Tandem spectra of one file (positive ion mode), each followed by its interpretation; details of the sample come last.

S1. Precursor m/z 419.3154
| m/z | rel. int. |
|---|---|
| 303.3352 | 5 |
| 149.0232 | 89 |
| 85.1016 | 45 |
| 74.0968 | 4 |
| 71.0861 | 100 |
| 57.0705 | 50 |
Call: Small ions: 149.0232 C8H5O3+, 85.1016 C6H13+, 71.0861 C5H11+. Often a marker: 149.0232 (phthalate); isomers are possible. Elutes at 7.5 min.

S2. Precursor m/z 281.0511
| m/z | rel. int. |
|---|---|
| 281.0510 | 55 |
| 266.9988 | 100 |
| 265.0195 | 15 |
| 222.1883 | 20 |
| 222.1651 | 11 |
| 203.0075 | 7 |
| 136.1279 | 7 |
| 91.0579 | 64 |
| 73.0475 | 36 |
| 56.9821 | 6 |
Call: Reads as siloxane background ion. Elutes at 7.3 min.

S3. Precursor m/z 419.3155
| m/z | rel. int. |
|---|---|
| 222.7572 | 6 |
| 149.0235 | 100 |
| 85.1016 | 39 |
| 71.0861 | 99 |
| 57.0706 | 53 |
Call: Small ions: 85.1016 C6H13+, 71.0861 C5H11+. Elutes at 7.8 min.

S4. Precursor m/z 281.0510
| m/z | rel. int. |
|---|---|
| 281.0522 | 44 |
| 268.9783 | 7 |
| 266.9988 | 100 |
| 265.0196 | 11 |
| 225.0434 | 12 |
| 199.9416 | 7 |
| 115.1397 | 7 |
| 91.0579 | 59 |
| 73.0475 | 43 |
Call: Reads as siloxane background ion. Elutes at 7.5 min.

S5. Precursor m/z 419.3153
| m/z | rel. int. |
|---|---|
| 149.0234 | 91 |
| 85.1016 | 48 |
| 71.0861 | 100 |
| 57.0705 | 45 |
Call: Formula candidates: C26H43O4+ (score 0.86, explains 71%). The first would be C26H42O4 as [M+H]+. Assuming C26H43O4+: assigned ions: 149.0234 C8H5O3+, 85.1016 C6H13+, 71.0861 C5H11+. Elutes at 7.6 min.

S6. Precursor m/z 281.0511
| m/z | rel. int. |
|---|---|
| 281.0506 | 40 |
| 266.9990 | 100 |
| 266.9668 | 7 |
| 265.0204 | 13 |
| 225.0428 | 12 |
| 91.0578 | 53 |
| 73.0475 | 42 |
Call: Reads as siloxane background ion. Elutes at 7.8 min.

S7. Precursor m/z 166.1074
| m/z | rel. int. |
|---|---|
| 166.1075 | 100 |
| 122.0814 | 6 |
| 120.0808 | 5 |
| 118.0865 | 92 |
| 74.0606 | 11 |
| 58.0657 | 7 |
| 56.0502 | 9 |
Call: Peaks explained: 118.0865 C5H12NO2+, 74.0606 C3H8NO+. Tentatively 2-hydroxy-N,N-bis(2-hydroxyethyl)ethanamine oxide, [O-][N+](CCO)(CCO)CCO (C6H15NO4, [M+H]+). Likely class: Organonitrogen compounds. Elutes at 7.8 min.
Ranked candidates for C6H15NO4 [M+H]+: 2-hydroxy-N,N-bis(2-hydroxyethyl)ethanamine oxide, [O-][N+](CCO)(CCO)CCO (0.63); something else (0.37)

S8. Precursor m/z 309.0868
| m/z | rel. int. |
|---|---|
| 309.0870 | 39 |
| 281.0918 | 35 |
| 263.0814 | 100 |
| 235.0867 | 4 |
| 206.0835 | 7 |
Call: Fragment formulas: 281.0918 C16H13N2O3+, 263.0814 C16H11N2O2+, 235.0867 C15H11N2O+. Likely Flazin, O=C(O)c1cc2c([nH]c3ccccc32)c(-c2ccc(CO)o2)n1 (C17H12N2O4, [M+H]+). Elutes at 7.4 min.
Ranked candidates for C17H12N2O4 [M+H]+: Flazin, O=C(O)c1cc2c([nH]c3ccccc32)c(-c2ccc(CO)o2)n1 (0.76); something else (0.24)

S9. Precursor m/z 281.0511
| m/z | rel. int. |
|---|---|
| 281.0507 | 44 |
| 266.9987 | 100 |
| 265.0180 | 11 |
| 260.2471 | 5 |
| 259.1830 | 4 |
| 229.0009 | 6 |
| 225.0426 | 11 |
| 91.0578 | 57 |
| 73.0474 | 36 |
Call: Reads as siloxane background ion. Elutes at 7.4 min.

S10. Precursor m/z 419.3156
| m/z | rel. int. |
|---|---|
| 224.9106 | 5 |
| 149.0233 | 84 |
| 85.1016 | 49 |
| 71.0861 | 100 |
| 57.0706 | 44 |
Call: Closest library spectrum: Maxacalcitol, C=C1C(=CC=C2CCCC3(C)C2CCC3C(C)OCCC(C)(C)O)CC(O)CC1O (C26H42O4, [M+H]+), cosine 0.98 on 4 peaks; too weak to name it. Formula candidates: C26H43O4+ (score 0.80, explains 68%). The first would be C26H42O4 as [M+H]+. Assuming C26H43O4+: main product ions: 149.0233 C8H5O3+, 85.1016 C6H13+, 71.0861 C5H11+, 57.0706 C4H9+. Elutes at 7.2 min.

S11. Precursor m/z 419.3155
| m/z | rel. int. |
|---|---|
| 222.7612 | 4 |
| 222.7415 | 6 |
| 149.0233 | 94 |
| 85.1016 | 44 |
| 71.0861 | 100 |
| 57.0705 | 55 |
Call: Small ions: 85.1016 C6H13+, 71.0861 C5H11+. Elutes at 7.9 min.

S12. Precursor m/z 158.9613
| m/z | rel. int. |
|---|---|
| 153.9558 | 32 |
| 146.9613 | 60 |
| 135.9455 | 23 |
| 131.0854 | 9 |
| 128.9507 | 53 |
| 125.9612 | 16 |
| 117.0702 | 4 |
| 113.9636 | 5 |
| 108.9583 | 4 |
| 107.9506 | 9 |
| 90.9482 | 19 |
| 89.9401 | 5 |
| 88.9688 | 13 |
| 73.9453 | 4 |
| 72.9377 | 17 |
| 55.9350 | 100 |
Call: Reads as inorganic or metal-containing ion. Elutes at 7.6 min.

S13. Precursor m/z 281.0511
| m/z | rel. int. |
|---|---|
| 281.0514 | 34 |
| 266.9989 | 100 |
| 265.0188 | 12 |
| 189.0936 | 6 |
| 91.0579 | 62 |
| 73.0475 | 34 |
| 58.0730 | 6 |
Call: Reads as siloxane background ion. Elutes at 7.7 min.

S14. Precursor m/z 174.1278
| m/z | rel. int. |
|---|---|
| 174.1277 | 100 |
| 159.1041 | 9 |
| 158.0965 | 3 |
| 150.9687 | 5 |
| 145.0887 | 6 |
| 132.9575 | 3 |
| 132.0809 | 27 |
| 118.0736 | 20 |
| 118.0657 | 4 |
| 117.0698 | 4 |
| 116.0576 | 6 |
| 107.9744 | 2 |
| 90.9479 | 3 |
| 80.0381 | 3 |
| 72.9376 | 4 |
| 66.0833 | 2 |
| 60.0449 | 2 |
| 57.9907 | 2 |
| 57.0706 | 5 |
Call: Fragment formulas: 132.0809 C9H10N+, 118.0657 C8H8N+, 117.0698 C9H9+, 57.0706 C4H9+. C12H16N+; most likely C12H15N as [M+H]+. No structure assigned. Elutes at 7.2 min.
Ranked candidates for C12H15N [M+H]+: 2,2,4-Trimethyl-1,2-dihydroquinoline, CC1=CC(C)(C)Nc2ccccc21 (0.33); CC1Cc2cccc3c2N1C(C)C3 (0.04); something else (0.63)

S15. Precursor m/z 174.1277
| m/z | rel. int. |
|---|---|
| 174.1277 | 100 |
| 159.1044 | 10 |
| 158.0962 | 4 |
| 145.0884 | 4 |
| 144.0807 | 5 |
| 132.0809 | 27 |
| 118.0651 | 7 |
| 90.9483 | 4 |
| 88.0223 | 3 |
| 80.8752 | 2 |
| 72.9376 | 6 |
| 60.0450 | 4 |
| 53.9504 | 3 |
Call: Fragments: 158.0962 C11H12N+, 144.0807 C10H10N+, 132.0809 C9H10N+, 118.0651 C8H8N+. [M+H]+ of C12H15N; probably 2,2,4-Trimethyl-1,2-dihydroquinoline, CC1=CC(C)(C)Nc2ccccc21 or a near isomer. Likely class: Quinolines and derivatives. Elutes at 7.5 min.
Ranked candidates for C12H15N [M+H]+: 2,2,4-Trimethyl-1,2-dihydroquinoline, CC1=CC(C)(C)Nc2ccccc21 (0.40); something else (0.60)

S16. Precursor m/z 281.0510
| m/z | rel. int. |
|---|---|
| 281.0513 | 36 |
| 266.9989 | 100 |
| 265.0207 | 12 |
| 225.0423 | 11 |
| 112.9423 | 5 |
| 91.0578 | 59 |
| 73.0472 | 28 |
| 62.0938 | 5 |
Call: Reads as siloxane background ion. Elutes at 7.5 min.

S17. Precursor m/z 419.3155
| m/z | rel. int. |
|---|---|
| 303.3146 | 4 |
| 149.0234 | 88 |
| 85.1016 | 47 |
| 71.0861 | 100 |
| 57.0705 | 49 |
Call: Small ions: 85.1016 C6H13+, 71.0861 C5H11+. Elutes at 7.3 min.

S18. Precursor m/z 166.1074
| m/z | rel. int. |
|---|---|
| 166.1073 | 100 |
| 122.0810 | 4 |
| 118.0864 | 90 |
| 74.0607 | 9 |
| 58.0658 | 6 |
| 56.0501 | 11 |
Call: Tentatively 2-hydroxy-N,N-bis(2-hydroxyethyl)ethanamine oxide, [O-][N+](CCO)(CCO)CCO (C6H15NO4, [M+H]+). Likely class: Organonitrogen compounds. Elutes at 7.5 min.
Ranked candidates for C6H15NO4 [M+H]+: 2-hydroxy-N,N-bis(2-hydroxyethyl)ethanamine oxide, [O-][N+](CCO)(CCO)CCO (0.63); something else (0.37)

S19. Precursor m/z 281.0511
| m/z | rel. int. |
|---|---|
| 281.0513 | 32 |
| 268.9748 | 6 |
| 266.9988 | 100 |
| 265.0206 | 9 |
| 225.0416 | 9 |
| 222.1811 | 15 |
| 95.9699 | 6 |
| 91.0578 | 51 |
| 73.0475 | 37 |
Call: Reads as siloxane background ion. Elutes at 7.2 min.

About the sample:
Source: Bacillus subtilis
Acquired on: Q Exactive HF
This injection: method: native metabolomics, Q Exactive HF; treatment: monoculture
Dataset: 20220712- Native metabolomics
